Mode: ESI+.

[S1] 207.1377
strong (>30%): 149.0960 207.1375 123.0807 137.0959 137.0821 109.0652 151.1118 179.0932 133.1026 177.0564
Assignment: Likely formula C13H18O2 ([M+H]+, ion C13H19O2+). Elutes at 15 s.

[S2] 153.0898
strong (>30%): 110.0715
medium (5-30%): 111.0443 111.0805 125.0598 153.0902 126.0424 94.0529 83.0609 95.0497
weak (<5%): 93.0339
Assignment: Likely formula C9H12O2 ([M+H]+, ion C9H13O2+). Elutes at 16 s.

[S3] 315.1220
strong (>30%): 149.0596 [C9H9O2+ loss of C9H10O3]
medium (5-30%): 105.0337 [C7H5O+] 150.0629
Assignment: Likely Diethylene glycol dibenzoate, O=C(OCCOCCOC(=O)c1ccccc1)c1ccccc1 or a close isomer (C18H18O5, [M+H]+). Elutes at 24 s.
Candidates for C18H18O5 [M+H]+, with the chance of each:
Diethylene glycol dibenzoate, O=C(OCCOCCOC(=O)c1ccccc1)c1ccccc1, p=0.42
none of these, p=0.58

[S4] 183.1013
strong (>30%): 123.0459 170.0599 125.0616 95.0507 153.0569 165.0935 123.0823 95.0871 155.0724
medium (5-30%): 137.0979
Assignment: Ion formula C10H15O3+; adduct and structure open. A better scan would help confirm this. Some main peaks are unassigned, so the spectrum may be mixed. Elutes at 27 s.

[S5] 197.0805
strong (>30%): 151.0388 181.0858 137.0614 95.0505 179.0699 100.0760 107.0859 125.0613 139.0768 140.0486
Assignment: Ion formula C10H13O4+; adduct and structure open. A better scan would help confirm this. Elutes at 30 s.

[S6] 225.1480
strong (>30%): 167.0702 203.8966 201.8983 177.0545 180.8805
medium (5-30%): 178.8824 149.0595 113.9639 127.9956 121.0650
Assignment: Best ion formula, uncertain: C13H21O3+. A better scan would help confirm this. Some main peaks are unassigned, so the spectrum may be mixed. Elutes at 31 s.

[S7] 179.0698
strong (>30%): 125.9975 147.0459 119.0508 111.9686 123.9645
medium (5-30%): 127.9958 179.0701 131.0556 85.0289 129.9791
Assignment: Best ion formula, uncertain: C10H11O3+. Some main peaks are unassigned, so the spectrum may be mixed. Elutes at 31 s.

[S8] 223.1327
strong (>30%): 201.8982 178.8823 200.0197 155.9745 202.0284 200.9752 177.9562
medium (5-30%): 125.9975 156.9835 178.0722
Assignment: Best ion formula, uncertain: C13H19O3+. Some main peaks are unassigned, so the spectrum may be mixed. Elutes at 31 s.

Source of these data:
Source given for the study: drinking fountain
Instrument: Q Exactive
Preparation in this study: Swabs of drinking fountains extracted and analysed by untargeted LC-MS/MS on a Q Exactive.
Material: drinking fountain swab
Setting: public drinking fountain
Data set: Wide MS Course Human Habitat Group 5
